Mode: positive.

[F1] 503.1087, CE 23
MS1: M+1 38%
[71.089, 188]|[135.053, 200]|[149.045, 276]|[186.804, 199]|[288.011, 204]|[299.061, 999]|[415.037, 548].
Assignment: Likely siloxane background ion. Elutes at 1386 s.

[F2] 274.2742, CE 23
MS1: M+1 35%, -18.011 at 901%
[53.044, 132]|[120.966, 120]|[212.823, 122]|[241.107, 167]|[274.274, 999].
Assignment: Best ion formula, uncertain: C16H36NO2+. Elutes at 1394 s.

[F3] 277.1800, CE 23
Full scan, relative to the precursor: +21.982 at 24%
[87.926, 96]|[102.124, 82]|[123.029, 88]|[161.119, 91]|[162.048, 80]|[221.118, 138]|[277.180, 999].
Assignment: Best ion formula, uncertain: C17H25O3+. A better scan would help confirm this. Elutes at 1380 s.

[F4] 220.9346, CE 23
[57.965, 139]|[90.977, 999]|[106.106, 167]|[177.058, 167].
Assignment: Likely inorganic or metal-containing ion. The spectrum may be mixed. Elutes at 1389 s.

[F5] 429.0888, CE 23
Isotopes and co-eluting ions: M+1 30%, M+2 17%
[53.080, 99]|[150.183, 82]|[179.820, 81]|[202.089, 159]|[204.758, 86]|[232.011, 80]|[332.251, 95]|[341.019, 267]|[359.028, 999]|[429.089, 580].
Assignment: Likely siloxane background ion. A better scan would help confirm this. Elutes at 1378 s.

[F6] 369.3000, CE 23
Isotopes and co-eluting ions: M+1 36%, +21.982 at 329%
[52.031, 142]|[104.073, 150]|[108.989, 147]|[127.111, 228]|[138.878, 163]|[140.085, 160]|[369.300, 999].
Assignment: Best ion formula, uncertain: C22H41O4+. Elutes at 1379 s.

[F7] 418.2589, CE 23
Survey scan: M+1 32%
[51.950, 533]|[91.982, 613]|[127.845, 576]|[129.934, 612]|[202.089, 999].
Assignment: Best ion formula, uncertain: C24H36NO5+. Some main peaks are unassigned, so the spectrum may be mixed. Elutes at 1388 s.

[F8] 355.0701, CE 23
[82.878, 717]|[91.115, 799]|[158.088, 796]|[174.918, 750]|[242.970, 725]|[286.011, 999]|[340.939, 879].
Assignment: Likely siloxane background ion. A better scan would help confirm this. Elutes at 1390 s.

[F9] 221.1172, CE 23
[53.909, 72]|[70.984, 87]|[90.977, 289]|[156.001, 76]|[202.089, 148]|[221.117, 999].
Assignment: Best ion formula, uncertain: C13H17O3+. Elutes at 1393 s.

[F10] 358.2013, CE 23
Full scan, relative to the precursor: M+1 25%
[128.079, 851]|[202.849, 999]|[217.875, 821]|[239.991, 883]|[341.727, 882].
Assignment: Best ion formula, uncertain: C21H28NO4+. Some main peaks are unassigned, so the spectrum may be mixed. Elutes at 1385 s.

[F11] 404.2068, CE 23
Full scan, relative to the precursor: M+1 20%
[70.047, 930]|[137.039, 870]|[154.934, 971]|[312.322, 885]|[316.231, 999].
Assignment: Best ion formula, uncertain: C22H30NO6+. A better scan would help confirm this. Some main peaks are unassigned, so the spectrum may be mixed. Elutes at 1380 s.

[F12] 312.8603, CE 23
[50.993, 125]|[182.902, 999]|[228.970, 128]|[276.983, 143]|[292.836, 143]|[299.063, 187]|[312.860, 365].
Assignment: Likely inorganic or metal-containing ion. Elutes at 1390 s.

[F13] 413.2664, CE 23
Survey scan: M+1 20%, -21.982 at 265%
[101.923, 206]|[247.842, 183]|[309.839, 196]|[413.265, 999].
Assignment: Best ion formula, uncertain: C24H38NaO4+. A better scan would help confirm this. Elutes at 1379 s.

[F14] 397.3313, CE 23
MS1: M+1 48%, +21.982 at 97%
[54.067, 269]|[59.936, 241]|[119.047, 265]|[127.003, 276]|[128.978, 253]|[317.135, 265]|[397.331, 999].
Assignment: Best ion formula, uncertain: C24H45O4+. A better scan would help confirm this. Some main peaks are unassigned, so the spectrum may be mixed. Elutes at 1381 s.

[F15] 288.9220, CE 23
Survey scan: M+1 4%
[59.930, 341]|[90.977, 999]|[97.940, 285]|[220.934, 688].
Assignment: Likely inorganic or metal-containing ion. Elutes at 1379 s.

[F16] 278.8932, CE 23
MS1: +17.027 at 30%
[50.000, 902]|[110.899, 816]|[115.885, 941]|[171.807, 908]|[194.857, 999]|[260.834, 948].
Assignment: Likely inorganic or metal-containing ion. Elutes at 1380 s.

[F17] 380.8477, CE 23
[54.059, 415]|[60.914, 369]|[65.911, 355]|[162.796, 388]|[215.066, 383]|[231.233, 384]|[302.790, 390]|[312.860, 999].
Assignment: Likely inorganic or metal-containing ion. The spectrum may be mixed. Elutes at 1385 s.

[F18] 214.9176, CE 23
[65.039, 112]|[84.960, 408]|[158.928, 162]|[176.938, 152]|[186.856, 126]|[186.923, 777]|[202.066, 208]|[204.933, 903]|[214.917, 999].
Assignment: Likely inorganic or metal-containing ion. Elutes at 1395 s.

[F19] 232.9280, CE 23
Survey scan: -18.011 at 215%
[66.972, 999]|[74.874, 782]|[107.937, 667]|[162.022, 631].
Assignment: Likely inorganic or metal-containing ion. Elutes at 1382 s.

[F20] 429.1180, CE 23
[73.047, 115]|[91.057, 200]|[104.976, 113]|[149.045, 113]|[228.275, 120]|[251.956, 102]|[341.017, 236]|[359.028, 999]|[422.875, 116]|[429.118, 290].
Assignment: Likely siloxane background ion. Elutes at 1392 s.

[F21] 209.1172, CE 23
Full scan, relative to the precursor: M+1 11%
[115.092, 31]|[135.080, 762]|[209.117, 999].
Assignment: Ion formula C12H17O3+; adduct and structure open. A better scan would help confirm this. Elutes at 1384 s.
Peaks: 135.080 C9H11O+ | 209.117 precursor

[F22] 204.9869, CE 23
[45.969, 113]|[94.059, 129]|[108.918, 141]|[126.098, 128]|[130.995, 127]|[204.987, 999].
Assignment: Likely inorganic or metal-containing ion. A better scan would help confirm this. Elutes at 1395 s.

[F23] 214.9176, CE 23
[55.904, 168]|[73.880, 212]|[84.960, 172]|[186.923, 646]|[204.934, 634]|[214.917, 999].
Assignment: Likely inorganic or metal-containing ion. Elutes at 1385 s.

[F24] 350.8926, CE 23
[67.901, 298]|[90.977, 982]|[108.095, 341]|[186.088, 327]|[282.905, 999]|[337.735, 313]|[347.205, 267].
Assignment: Likely inorganic or metal-containing ion. Elutes at 1389 s.

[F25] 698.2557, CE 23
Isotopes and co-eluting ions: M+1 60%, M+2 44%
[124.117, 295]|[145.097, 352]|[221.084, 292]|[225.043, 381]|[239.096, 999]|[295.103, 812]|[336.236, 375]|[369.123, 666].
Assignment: Likely siloxane background ion. A better scan would help confirm this. Elutes at 1392 s.

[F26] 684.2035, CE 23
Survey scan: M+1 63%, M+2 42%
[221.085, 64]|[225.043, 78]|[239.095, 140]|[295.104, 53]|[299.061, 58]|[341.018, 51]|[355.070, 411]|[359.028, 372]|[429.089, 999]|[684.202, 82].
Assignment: Likely siloxane background ion. Elutes at 1393 s.

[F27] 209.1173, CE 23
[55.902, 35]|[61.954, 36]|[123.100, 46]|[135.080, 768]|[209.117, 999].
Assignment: Likely formula C12H16O3 ([M+H]+, ion C12H17O3+). Elutes at 1395 s.
Peaks: 135.080 C9H11O+ | 209.117 precursor

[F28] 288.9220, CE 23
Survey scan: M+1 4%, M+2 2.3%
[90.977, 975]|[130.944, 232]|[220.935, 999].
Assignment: Likely inorganic or metal-containing ion. A better scan would help confirm this. Elutes at 1390 s.

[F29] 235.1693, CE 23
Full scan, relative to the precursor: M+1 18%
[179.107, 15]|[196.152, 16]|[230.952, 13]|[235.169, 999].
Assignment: Ion formula C15H23O2+; adduct and structure open. A better scan would help confirm this. Elutes at 1382 s.

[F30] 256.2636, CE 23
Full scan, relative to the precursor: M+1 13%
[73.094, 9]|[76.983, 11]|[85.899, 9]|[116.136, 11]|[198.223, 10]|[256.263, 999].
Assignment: Ion formula C16H34NO+; adduct and structure open. A better scan would help confirm this. Elutes at 1387 s.

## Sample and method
Source: Homo sapiens
Acquired on: Thermo Orbitrap Exploris 240
This injection: time: 24 hours post infection; treatment: HCMV infection (TB40/E-GFP); strain: HFF-hTERT fibroblasts; material: cultured fibroblast cells; chromatography: Reversed phase; Phenomenex Kinetex C18 (100 x 2.1mm,2.6um)
Project: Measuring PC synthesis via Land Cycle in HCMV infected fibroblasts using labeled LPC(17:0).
